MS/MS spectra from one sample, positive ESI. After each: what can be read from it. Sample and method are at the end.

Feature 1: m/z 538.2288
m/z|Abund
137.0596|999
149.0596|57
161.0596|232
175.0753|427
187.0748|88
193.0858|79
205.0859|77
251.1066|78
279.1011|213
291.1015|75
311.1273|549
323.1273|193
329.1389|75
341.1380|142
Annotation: [M+NH4]+ of C26H32O11; a weak lead is COc1cc(C2Oc3c(OC)cc(C=CCO)cc3C2COC2OC(CO)C(O)C(O)C2O)ccc1O or something close to it. Class: 2-arylbenzofuran flavonoids. (p = 0.51). Eluted at 260 s.
Assigned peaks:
- m/z 137.0596 C8H9O2+
- m/z 149.0596 C9H9O2+
- m/z 161.0596 C10H9O2+
- m/z 175.0753 C11H11O2+
- m/z 187.0748 C12H11O2+
- m/z 193.0858 C11H13O3+
- m/z 205.0859 C12H13O3+
- m/z 251.1066 C17H15O2+
- m/z 279.1011 C18H15O3+
- m/z 291.1015 C19H15O3+
- m/z 311.1273 C19H19O4+
- m/z 329.1389 C19H21O5+
- m/z 341.1380 C20H21O5+
Candidates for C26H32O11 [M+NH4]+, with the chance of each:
- Dehydrodiconiferyl alcohol 4-O-beta-D-glucopyranoside, COc1cc(C2Oc3c(OC)cc(C=CCO)cc3C2CO)ccc1OC1OC(CO)C(O)C(O)C1O (0.30)
- COc1cc(C2Oc3c(OC)cc(C=CCO)cc3C2COC2OC(CO)C(O)C(O)C2O)ccc1O (0.05)
- COc1cc(C2Oc3c(OC)cc(C=CCOC4OC(CO)C(O)C(O)C4O)cc3C2CO)ccc1O (0.05)
- not listed (0.60)

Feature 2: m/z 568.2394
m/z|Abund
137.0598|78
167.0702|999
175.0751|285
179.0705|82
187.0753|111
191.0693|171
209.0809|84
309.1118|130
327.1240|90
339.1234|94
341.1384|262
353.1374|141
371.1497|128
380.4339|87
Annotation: [M+NH4]+ of C27H34O12; a weak lead is Scorzonoside, COc1cc(C2Oc3c(OC)cc(C=CCO)cc3C2CO)cc(OC)c1OC1OC(CO)C(O)C(O)C1O or something close to it. (p = 0.52). Eluted at 268 s.
Assigned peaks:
- m/z 137.0598 C8H9O2+
- m/z 167.0702 C9H11O3+
- m/z 175.0751 C11H11O2+
- m/z 179.0705 C10H11O3+
- m/z 187.0753 C12H11O2+
- m/z 191.0693 C11H11O3+
- m/z 209.0809 C11H13O4+
- m/z 309.1118 C19H17O4+
- m/z 341.1384 C20H21O5+
- m/z 371.1497 C21H23O6+
Candidates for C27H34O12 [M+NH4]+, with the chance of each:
- Scorzonoside, COc1cc(C2Oc3c(OC)cc(C=CCO)cc3C2CO)cc(OC)c1OC1OC(CO)C(O)C(O)C1O (0.13)
- COc1cc(C2Oc3c(OC)cc(C=CCO)cc3C2COC2OC(CO)C(O)C(O)C2O)cc(OC)c1O (0.04)
- not listed (0.83)

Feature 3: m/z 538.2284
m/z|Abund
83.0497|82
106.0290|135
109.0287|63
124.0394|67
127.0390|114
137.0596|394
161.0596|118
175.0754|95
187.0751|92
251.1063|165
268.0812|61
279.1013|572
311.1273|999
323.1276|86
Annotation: [M+NH4]+ of C26H32O11; a weak lead is Dehydrodiconiferyl alcohol 4-O-beta-D-glucopyranoside, COc1cc(C2Oc3c(OC)cc(C=CCO)cc3C2CO)ccc1OC1OC(CO)C(O)C(O)C1O or something close to it. (p = 0.62). Eluted at 269 s.
Assigned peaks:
- m/z 83.0497 C5H7O+
- m/z 109.0287 C6H5O2+
- m/z 137.0596 C8H9O2+
- m/z 161.0596 C10H9O2+
- m/z 175.0754 C11H11O2+
- m/z 187.0751 C12H11O2+
- m/z 251.1063 C17H15O2+
- m/z 268.0812 C12H14NO6+
- m/z 279.1013 C18H15O3+
- m/z 311.1273 C19H19O4+
Candidates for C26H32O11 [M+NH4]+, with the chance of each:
- Dehydrodiconiferyl alcohol 4-O-beta-D-glucopyranoside, COc1cc(C2Oc3c(OC)cc(C=CCO)cc3C2CO)ccc1OC1OC(CO)C(O)C(O)C1O (0.62)
- COc1cc(C2Oc3c(OC)cc(C=CCOC4OC(CO)C(O)C(O)C4O)cc3C2CO)ccc1O (0.22)
- not listed (0.16)

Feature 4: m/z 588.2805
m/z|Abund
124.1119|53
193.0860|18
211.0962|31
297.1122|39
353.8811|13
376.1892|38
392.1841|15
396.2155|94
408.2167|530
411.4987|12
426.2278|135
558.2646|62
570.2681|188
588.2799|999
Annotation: C31H42NO10+; most likely C31H41NO10 as [M+H]+. No structure assigned. (p = 0.89). Eluted at 270 s.
Assigned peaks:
- m/z 124.1119 C8H14N+
- m/z 211.0962 C11H15O4+
- m/z 297.1122 C18H17O4+
- m/z 408.2167 C25H30NO4+
- m/z 426.2278 C25H32NO5+
- m/z 570.2681 C31H40NO9+ (loss of H2O)
- m/z 588.2799 C31H42NO10+ (precursor)

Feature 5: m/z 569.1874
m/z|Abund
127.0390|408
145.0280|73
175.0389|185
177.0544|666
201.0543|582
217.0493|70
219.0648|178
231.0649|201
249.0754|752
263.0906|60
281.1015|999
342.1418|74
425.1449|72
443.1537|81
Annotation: C26H33O14+; most likely C26H32O14 as [M+H]+. No structure assigned. (p = 0.84). Eluted at 272 s.
Assigned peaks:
- m/z 145.0280 C9H5O2+
- m/z 175.0389 C10H7O3+
- m/z 177.0544 C10H9O3+
- m/z 201.0543 C12H9O3+
- m/z 217.0493 C12H9O4+
- m/z 219.0648 C12H11O4+
- m/z 231.0649 C13H11O4+
- m/z 249.0754 C13H13O5+
- m/z 263.0906 C14H15O5+
- m/z 281.1015 C14H17O6+
- m/z 425.1449 C20H25O10+
- m/z 443.1537 C20H27O11+

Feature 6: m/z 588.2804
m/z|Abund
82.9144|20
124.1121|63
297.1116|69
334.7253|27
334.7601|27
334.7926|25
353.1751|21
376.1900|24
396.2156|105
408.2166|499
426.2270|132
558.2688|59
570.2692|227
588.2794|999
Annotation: C31H42NO10+; most likely C31H41NO10 as [M+H]+. No structure assigned. (p = 0.89). Eluted at 272 s.
Assigned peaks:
- m/z 124.1121 C8H14N+
- m/z 297.1116 C18H17O4+
- m/z 353.1751 C22H25O4+
- m/z 376.1900 C24H26NO3+
- m/z 408.2166 C25H30NO4+
- m/z 426.2270 C25H32NO5+
- m/z 558.2688 C30H40NO9+ (loss of CH2O)
- m/z 570.2692 C31H40NO9+ (loss of H2O)
- m/z 588.2794 C31H42NO10+ (precursor)

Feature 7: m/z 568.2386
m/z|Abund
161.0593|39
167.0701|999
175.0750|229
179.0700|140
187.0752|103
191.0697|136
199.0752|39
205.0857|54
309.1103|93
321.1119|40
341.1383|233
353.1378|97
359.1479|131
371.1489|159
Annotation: [M+NH4]+ of C27H34O12; a weak lead is Scorzonoside, COc1cc(C2Oc3c(OC)cc(C=CCO)cc3C2CO)cc(OC)c1OC1OC(CO)C(O)C(O)C1O or something close to it. Class: 2-arylbenzofuran flavonoids. (p = 0.52). Eluted at 267 s.
Assigned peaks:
- m/z 167.0701 C9H11O3+
- m/z 175.0750 C11H11O2+
- m/z 179.0700 C10H11O3+
- m/z 187.0752 C12H11O2+
- m/z 191.0697 C11H11O3+
- m/z 205.0857 C12H13O3+
- m/z 341.1383 C20H21O5+
- m/z 359.1479 C20H23O6+
- m/z 371.1489 C21H23O6+
Candidates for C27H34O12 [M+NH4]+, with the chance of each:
- Scorzonoside, COc1cc(C2Oc3c(OC)cc(C=CCO)cc3C2CO)cc(OC)c1OC1OC(CO)C(O)C(O)C1O (0.13)
- COc1cc(C2Oc3c(OC)cc(C=CCO)cc3C2COC2OC(CO)C(O)C(O)C2O)cc(OC)c1O (0.04)
- not listed (0.83)

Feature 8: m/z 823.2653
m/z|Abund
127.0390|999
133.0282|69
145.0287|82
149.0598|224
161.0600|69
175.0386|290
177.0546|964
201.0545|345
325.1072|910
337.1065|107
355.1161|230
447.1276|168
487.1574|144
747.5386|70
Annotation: Ion formula probably C38H47O20+. (p = 0.58). Eluted at 260 s.
Assigned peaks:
- m/z 133.0282 C8H5O2+
- m/z 145.0287 C9H5O2+
- m/z 149.0598 C9H9O2+
- m/z 161.0600 C10H9O2+
- m/z 175.0386 C10H7O3+
- m/z 177.0546 C10H9O3+
- m/z 201.0545 C12H9O3+
- m/z 325.1072 C19H17O5+
- m/z 337.1065 C20H17O5+
- m/z 447.1276 C22H23O10+

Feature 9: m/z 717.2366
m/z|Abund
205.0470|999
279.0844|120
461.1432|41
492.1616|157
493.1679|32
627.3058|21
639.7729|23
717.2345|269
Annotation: Ion formula probably C33H42NaO16+. A better scan would help confirm this. (p = 0.81). Eluted at 269 s.
Assigned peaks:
- m/z 205.0470 C9H10NaO4+
- m/z 279.0844 C12H16NaO6+
- m/z 461.1432 C23H25O10+
- m/z 717.2345 C33H42NaO16+ (precursor)

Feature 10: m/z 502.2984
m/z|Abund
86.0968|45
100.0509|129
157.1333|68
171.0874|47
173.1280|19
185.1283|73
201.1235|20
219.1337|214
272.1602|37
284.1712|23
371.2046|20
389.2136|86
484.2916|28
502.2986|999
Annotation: The ion is C23H45NNaO9+. Another ion of the same compound would help confirm this. Eluted at 262 s.

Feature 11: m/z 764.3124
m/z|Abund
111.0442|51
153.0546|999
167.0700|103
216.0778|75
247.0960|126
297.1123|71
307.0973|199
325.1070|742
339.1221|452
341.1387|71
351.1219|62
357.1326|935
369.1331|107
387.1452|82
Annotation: [M+NH4]+ of C37H46O16; a weak lead is COc1cc(C(O)C(CO)Oc2c(OC)cc(C3Oc4c(OC)cc(C=CCO)cc4C3COC3OC(CO)C(O)C(O)C3O)cc2OC)ccc1O or something close to it. Class: 2-arylbenzofuran flavonoids. (p = 0.50). Eluted at 270 s.
Assigned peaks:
- m/z 111.0442 C6H7O2+
- m/z 153.0546 C8H9O3+
- m/z 167.0700 C9H11O3+
- m/z 247.0960 C14H15O4+
- m/z 297.1123 C18H17O4+
- m/z 307.0973 C19H15O4+
- m/z 325.1070 C19H17O5+
- m/z 339.1221 C20H19O5+
- m/z 341.1387 C20H21O5+
- m/z 351.1219 C21H19O5+
- m/z 357.1326 C20H21O6+
- m/z 369.1331 C21H21O6+
Candidates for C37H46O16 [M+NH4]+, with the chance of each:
- COc1cc(C(O)C(CO)Oc2c(OC)cc(C3Oc4c(OC)cc(C=CCO)cc4C3COC3OC(CO)C(O)C(O)C3O)cc2OC)ccc1O (0.13)
- COc1cc(C(O)C(CO)Oc2c(OC)cc(C3Oc4c(OC)cc(C=CCO)cc4C3CO)cc2OC)ccc1OC1OC(CO)C(O)C(O)C1O (in silico) (0.03)
- not listed (0.84)

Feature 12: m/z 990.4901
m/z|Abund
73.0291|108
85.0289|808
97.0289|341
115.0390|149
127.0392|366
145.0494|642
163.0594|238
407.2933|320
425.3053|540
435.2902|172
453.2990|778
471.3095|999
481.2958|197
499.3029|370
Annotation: [M+NH4]+ of C47H72O21; a weak lead is CC1(C(=O)O)CCC2(C(=O)OC3OC(COC4OC(CO)C(O)C(O)C4O)C(O)C(O)C3O)CCC3(C)C(=CCC4C5(C)CCC(OC6OCC(O)C(O)C6O)C(C)(C(=O)O)C5CCC43C)C2C1 or something close to it. (p = 0.51). Eluted at 273 s.
Assigned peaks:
- m/z 73.0291 C3H5O2+
- m/z 85.0289 C4H5O2+
- m/z 97.0289 C5H5O2+
- m/z 115.0390 C5H7O3+
- m/z 145.0494 C6H9O4+
- m/z 163.0594 C6H11O5+
- m/z 407.2933 C28H39O2+
- m/z 425.3053 C28H41O3+
- m/z 435.2902 C29H39O3+
- m/z 453.2990 C29H41O4+
- m/z 471.3095 C29H43O5+
- m/z 481.2958 C30H41O5+

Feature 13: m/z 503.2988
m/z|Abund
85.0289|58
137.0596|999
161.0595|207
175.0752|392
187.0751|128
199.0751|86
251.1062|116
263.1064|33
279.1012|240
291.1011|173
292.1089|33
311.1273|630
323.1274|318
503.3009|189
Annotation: [M+Na]+ of C27H44O7; best candidate, uncertain: Ecdysterone, CC(C)(O)CCC(O)C(C)(O)C1CCC2(O)C3=CC(=O)C4CC(O)C(O)CC4(C)C3CCC12C. Another ion of the same compound would help confirm this. (p = 0.52). Eluted at 262 s.
Assigned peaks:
- m/z 85.0289 C4H5O2+
- m/z 137.0596 C8H9O2+
- m/z 161.0595 C10H9O2+
- m/z 175.0752 C11H11O2+
- m/z 187.0751 C12H11O2+
- m/z 199.0751 C13H11O2+
- m/z 251.1062 C17H15O2+
- m/z 503.3009 C27H44NaO7+ (precursor)

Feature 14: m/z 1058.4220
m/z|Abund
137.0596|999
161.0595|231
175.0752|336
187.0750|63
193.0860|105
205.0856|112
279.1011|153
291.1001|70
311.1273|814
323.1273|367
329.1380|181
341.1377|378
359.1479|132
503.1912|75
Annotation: Ion formula probably C52H68NO22+. (p = 0.69). Eluted at 263 s.
Assigned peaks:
- m/z 137.0596 C8H9O2+
- m/z 161.0595 C10H9O2+
- m/z 175.0752 C11H11O2+
- m/z 187.0750 C12H11O2+
- m/z 193.0860 C11H13O3+
- m/z 205.0856 C12H13O3+
- m/z 279.1011 C18H15O3+
- m/z 311.1273 C19H19O4+
- m/z 323.1273 C20H19O4+
- m/z 329.1380 C19H21O5+
- m/z 341.1377 C20H21O5+
- m/z 359.1479 C20H23O6+
- m/z 503.1912 C26H31O10+

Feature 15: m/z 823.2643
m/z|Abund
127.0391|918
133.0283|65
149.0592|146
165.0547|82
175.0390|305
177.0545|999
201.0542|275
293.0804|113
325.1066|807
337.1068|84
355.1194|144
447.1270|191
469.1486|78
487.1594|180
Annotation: Ion formula probably C38H47O20+. (p = 0.58). Eluted at 259 s.
Assigned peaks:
- m/z 133.0283 C8H5O2+
- m/z 149.0592 C9H9O2+
- m/z 165.0547 C9H9O3+
- m/z 175.0390 C10H7O3+
- m/z 177.0545 C10H9O3+
- m/z 201.0542 C12H9O3+
- m/z 293.0804 C18H13O4+
- m/z 325.1066 C19H17O5+
- m/z 337.1068 C20H17O5+
- m/z 469.1486 C25H25O9+
- m/z 487.1594 C25H27O10+

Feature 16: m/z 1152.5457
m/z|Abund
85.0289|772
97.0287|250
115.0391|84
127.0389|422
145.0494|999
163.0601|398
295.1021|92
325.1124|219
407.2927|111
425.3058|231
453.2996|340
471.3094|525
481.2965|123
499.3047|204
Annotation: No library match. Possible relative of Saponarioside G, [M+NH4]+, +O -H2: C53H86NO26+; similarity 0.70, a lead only. No formula scored well. By mass alone: 163.0601 C6H11O5+, 145.0494 C6H9O4+, 115.0391 C5H7O3+, 97.0287 C5H5O2+. Commonly read as 163.0601 (hexose oxonium), though other structures fit. Eluted at 270 s.

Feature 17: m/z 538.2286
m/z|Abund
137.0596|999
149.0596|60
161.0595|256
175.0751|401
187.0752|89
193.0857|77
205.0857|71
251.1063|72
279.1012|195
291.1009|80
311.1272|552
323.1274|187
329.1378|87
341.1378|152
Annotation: [M+NH4]+ of C26H32O11; a weak lead is COc1cc(C2Oc3c(OC)cc(C=CCO)cc3C2COC2OC(CO)C(O)C(O)C2O)ccc1O or something close to it. Class: 2-arylbenzofuran flavonoids. (p = 0.51). Eluted at 261 s.
Assigned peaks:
- m/z 137.0596 C8H9O2+
- m/z 149.0596 C9H9O2+
- m/z 161.0595 C10H9O2+
- m/z 175.0751 C11H11O2+
- m/z 187.0752 C12H11O2+
- m/z 193.0857 C11H13O3+
- m/z 205.0857 C12H13O3+
- m/z 251.1063 C17H15O2+
- m/z 279.1012 C18H15O3+
- m/z 291.1009 C19H15O3+
- m/z 311.1272 C19H19O4+
- m/z 329.1378 C19H21O5+
- m/z 341.1378 C20H21O5+
Candidates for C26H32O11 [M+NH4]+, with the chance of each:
- Dehydrodiconiferyl alcohol 4-O-beta-D-glucopyranoside, COc1cc(C2Oc3c(OC)cc(C=CCO)cc3C2CO)ccc1OC1OC(CO)C(O)C(O)C1O (0.30)
- COc1cc(C2Oc3c(OC)cc(C=CCO)cc3C2COC2OC(CO)C(O)C(O)C2O)ccc1O (0.05)
- COc1cc(C2Oc3c(OC)cc(C=CCOC4OC(CO)C(O)C(O)C4O)cc3C2CO)ccc1O (0.05)
- not listed (0.60)

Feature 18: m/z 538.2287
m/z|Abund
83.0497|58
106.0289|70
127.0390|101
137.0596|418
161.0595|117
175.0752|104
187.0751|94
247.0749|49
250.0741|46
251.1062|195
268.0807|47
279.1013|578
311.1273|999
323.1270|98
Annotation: [M+NH4]+ of C26H32O11; a weak lead is Dehydrodiconiferyl alcohol 4-O-beta-D-glucopyranoside, COc1cc(C2Oc3c(OC)cc(C=CCO)cc3C2CO)ccc1OC1OC(CO)C(O)C(O)C1O or something close to it. Class: 2-arylbenzofuran flavonoids. (p = 0.63). Eluted at 269 s.
Assigned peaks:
- m/z 83.0497 C5H7O+
- m/z 137.0596 C8H9O2+
- m/z 161.0595 C10H9O2+
- m/z 175.0752 C11H11O2+
- m/z 187.0751 C12H11O2+
- m/z 247.0749 C17H11O2+
- m/z 251.1062 C17H15O2+
- m/z 268.0807 C12H14NO6+
- m/z 279.1013 C18H15O3+
- m/z 311.1273 C19H19O4+
Candidates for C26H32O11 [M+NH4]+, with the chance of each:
- Dehydrodiconiferyl alcohol 4-O-beta-D-glucopyranoside, COc1cc(C2Oc3c(OC)cc(C=CCO)cc3C2CO)ccc1OC1OC(CO)C(O)C(O)C1O (0.63)
- COc1cc(C2Oc3c(OC)cc(C=CCOC4OC(CO)C(O)C(O)C4O)cc3C2CO)ccc1O (0.22)
- not listed (0.15)

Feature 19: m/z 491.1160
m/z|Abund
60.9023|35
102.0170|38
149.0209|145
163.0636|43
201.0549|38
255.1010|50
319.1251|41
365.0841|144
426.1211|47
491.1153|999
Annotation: Ion formula probably C21H24NaO12+. (p = 0.83). Eluted at 273 s.
Assigned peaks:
- m/z 149.0209 C6H6NaO3+
- m/z 201.0549 C12H9O3+
- m/z 255.1010 C16H15O3+
- m/z 365.0841 C15H18NaO9+
- m/z 491.1153 C21H24NaO12+ (precursor)
Candidates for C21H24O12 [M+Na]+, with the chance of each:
- COc1cc(C(=O)OCC2OC(Oc3ccc(O)cc3O)C(O)C(O)C2O)cc(OC)c1O (0.14)
- not listed (0.86)

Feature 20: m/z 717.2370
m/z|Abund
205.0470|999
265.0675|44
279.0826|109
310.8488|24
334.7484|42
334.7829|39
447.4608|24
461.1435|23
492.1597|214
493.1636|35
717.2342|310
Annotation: The ion is C33H42NaO16+. A better scan would help confirm this. (p = 0.91). Eluted at 273 s.
Assigned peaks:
- m/z 205.0470 C9H10NaO4+
- m/z 265.0675 C11H14NaO6+
- m/z 492.1597 C22H29NaO11+•
- m/z 717.2342 C33H42NaO16+ (precursor)

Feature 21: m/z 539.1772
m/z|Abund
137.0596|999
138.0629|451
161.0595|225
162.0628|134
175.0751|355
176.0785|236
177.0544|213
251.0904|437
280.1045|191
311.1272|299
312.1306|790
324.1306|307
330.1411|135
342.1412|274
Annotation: The ion is C25H31O13+. A better scan would help confirm this. Eluted at 264 s.

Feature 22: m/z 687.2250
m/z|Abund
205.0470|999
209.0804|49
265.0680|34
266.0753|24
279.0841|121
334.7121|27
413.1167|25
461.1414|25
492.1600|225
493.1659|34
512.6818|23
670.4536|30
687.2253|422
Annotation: Ion formula probably C32H40NaO15+. (p = 0.53). Eluted at 268 s.
Assigned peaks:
- m/z 205.0470 C9H10NaO4+
- m/z 209.0804 C11H13O4+
- m/z 279.0841 C12H16NaO6+
- m/z 492.1600 C22H29NaO11+•
- m/z 687.2253 C32H40NaO15+ (precursor)

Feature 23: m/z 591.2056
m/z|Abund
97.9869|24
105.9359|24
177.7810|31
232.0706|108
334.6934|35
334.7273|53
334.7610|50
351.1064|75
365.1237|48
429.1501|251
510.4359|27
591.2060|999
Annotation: The ion is C27H36NaO13+. A better scan would help confirm this. Eluted at 261 s.

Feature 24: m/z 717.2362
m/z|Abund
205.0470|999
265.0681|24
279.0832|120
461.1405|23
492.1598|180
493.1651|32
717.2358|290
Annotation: Ion formula probably C33H42NaO16+. A better scan would help confirm this. (p = 0.82). Eluted at 268 s.
Assigned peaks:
- m/z 205.0470 C9H10NaO4+
- m/z 279.0832 C12H16NaO6+
- m/z 492.1598 C22H29NaO11+•
- m/z 717.2358 C33H42NaO16+ (precursor)

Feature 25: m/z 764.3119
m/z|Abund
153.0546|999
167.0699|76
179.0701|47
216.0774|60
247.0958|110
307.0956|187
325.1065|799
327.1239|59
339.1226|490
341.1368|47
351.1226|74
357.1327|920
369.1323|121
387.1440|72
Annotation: [M+NH4]+ of C37H46O16; a weak lead is COc1cc(C(O)C(CO)Oc2c(OC)cc(C3Oc4c(OC)cc(C=CCO)cc4C3COC3OC(CO)C(O)C(O)C3O)cc2OC)ccc1O or something close to it. Class: 2-arylbenzofuran flavonoids. (p = 0.50). Eluted at 271 s.
Assigned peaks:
- m/z 153.0546 C8H9O3+
- m/z 167.0699 C9H11O3+
- m/z 179.0701 C10H11O3+
- m/z 247.0958 C14H15O4+
- m/z 307.0956 C19H15O4+
- m/z 325.1065 C19H17O5+
- m/z 339.1226 C20H19O5+
- m/z 351.1226 C21H19O5+
- m/z 357.1327 C20H21O6+
- m/z 369.1323 C21H21O6+
- m/z 387.1440 C21H23O7+
Candidates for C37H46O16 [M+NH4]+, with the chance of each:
- COc1cc(C(O)C(CO)Oc2c(OC)cc(C3Oc4c(OC)cc(C=CCO)cc4C3COC3OC(CO)C(O)C(O)C3O)cc2OC)ccc1O (0.13)
- COc1cc(C(O)C(CO)Oc2c(OC)cc(C3Oc4c(OC)cc(C=CCO)cc4C3CO)cc2OC)ccc1OC1OC(CO)C(O)C(O)C1O (in silico) (0.03)
- not listed (0.84)

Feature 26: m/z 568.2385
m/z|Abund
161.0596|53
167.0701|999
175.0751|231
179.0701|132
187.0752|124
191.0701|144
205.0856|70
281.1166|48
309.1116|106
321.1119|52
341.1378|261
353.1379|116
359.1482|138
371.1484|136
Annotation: [M+NH4]+ of C27H34O12; a weak lead is Scorzonoside, COc1cc(C2Oc3c(OC)cc(C=CCO)cc3C2CO)cc(OC)c1OC1OC(CO)C(O)C(O)C1O or something close to it. (p = 0.52). Eluted at 266 s.
Assigned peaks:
- m/z 161.0596 C10H9O2+
- m/z 167.0701 C9H11O3+
- m/z 175.0751 C11H11O2+
- m/z 179.0701 C10H11O3+
- m/z 187.0752 C12H11O2+
- m/z 191.0701 C11H11O3+
- m/z 205.0856 C12H13O3+
- m/z 281.1166 C18H17O3+
- m/z 309.1116 C19H17O4+
- m/z 341.1378 C20H21O5+
- m/z 359.1482 C20H23O6+
- m/z 371.1484 C21H23O6+
Candidates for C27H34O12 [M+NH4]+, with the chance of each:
- Scorzonoside, COc1cc(C2Oc3c(OC)cc(C=CCO)cc3C2CO)cc(OC)c1OC1OC(CO)C(O)C(O)C1O (0.13)
- COc1cc(C2Oc3c(OC)cc(C=CCO)cc3C2COC2OC(CO)C(O)C(O)C2O)cc(OC)c1O (0.04)
- not listed (0.83)

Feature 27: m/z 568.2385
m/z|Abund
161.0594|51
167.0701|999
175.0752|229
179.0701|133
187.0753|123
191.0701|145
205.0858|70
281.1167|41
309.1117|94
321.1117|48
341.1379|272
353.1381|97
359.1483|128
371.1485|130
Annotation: [M+NH4]+ of C27H34O12; a weak lead is Scorzonoside, COc1cc(C2Oc3c(OC)cc(C=CCO)cc3C2CO)cc(OC)c1OC1OC(CO)C(O)C(O)C1O or something close to it. (p = 0.52). Eluted at 264 s.
Assigned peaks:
- m/z 161.0594 C10H9O2+
- m/z 167.0701 C9H11O3+
- m/z 175.0752 C11H11O2+
- m/z 179.0701 C10H11O3+
- m/z 187.0753 C12H11O2+
- m/z 191.0701 C11H11O3+
- m/z 205.0858 C12H13O3+
- m/z 281.1167 C18H17O3+
- m/z 309.1117 C19H17O4+
- m/z 341.1379 C20H21O5+
- m/z 359.1483 C20H23O6+
- m/z 371.1485 C21H23O6+
Candidates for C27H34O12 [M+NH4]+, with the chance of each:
- Scorzonoside, COc1cc(C2Oc3c(OC)cc(C=CCO)cc3C2CO)cc(OC)c1OC1OC(CO)C(O)C(O)C1O (0.13)
- COc1cc(C2Oc3c(OC)cc(C=CCO)cc3C2COC2OC(CO)C(O)C(O)C2O)cc(OC)c1O (0.04)
- not listed (0.83)

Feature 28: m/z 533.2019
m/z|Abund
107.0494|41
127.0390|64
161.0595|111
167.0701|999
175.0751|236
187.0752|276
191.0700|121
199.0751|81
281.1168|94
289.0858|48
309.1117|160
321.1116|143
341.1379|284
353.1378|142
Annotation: [M+H-H2O]+ of C27H34O12; a weak lead is COc1cc(C2Oc3c(OC)cc(C=CCO)cc3C2COC2OC(CO)C(O)C(O)C2O)cc(OC)c1O or something close to it. (p = 0.51). Eluted at 265 s.
Assigned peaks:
- m/z 107.0494 C7H7O+
- m/z 161.0595 C10H9O2+
- m/z 167.0701 C9H11O3+
- m/z 175.0751 C11H11O2+
- m/z 187.0752 C12H11O2+
- m/z 191.0700 C11H11O3+
- m/z 199.0751 C13H11O2+
- m/z 281.1168 C18H17O3+
- m/z 289.0858 C19H13O3+
- m/z 309.1117 C19H17O4+
- m/z 321.1116 C20H17O4+
- m/z 341.1379 C20H21O5+
- m/z 353.1378 C21H21O5+

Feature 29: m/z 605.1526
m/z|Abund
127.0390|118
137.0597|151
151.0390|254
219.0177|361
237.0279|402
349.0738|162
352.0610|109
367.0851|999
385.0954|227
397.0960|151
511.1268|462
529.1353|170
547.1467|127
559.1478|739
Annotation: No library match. No formula scored well. Mass differences fit CH2O2 to 559.1478. By mass alone: 137.0597 C8H9O2+. Eluted at 262 s.

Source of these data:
Species: Saponaria officinalis
Mass spectrometer: Orbitrap Fusion
Study design: Survey of n-butanol extracts of many plant species and tissues (leaf, stem, flower) collected from a botanical garden, analysed by LC-MS/MS for plant peptides and metabolites. Each species and tissue is mostly a single extract, so the design does not support matched comparisons.
This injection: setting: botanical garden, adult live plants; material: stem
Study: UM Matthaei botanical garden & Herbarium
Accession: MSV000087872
